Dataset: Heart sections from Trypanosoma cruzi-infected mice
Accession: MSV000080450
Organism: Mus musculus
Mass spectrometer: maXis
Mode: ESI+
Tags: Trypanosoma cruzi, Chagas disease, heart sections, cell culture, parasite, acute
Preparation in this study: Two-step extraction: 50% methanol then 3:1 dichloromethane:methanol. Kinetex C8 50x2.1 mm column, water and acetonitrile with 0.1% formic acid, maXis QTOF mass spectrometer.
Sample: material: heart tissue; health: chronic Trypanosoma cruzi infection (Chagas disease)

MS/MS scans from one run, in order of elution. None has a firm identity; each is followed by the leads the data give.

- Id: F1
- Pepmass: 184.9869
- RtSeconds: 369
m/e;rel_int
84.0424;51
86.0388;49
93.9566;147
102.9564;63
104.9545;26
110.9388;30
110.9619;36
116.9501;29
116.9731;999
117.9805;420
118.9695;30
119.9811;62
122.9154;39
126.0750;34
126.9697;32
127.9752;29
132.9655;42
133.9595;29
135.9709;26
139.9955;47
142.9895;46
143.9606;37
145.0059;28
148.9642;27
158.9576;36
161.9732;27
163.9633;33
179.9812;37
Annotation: Reads as inorganic or metal-containing ion. This scan alone may not settle the call.

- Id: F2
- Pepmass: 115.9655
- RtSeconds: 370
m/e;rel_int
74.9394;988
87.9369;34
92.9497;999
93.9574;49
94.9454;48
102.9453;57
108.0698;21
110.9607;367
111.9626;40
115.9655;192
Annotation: Reads as inorganic or metal-containing ion.

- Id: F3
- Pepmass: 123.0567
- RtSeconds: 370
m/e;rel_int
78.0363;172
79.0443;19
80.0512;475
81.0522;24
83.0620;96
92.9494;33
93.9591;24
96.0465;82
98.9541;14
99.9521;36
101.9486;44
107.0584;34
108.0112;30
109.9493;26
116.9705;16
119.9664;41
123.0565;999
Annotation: Likely Nicotinamide, NC(=O)c1cccnc1 (C6H6N2O, [M+H]+). Likely class: Pyridines and derivatives. This scan alone may not settle the call.
Fragment ions: m/z 78.0363 C5H4N+ (loss of CH3NO); m/z 80.0512 C5H6N+ (loss of HNCO); m/z 96.0465 C5H6NO+ (loss of HCN); m/z 123.0565 precursor
Chance of each structure for C6H6N2O [M+H]+: Nicotinamide, NC(=O)c1cccnc1 0.80; Isonicotinamide, NC(=O)c1ccncc1 0.05; other 0.15
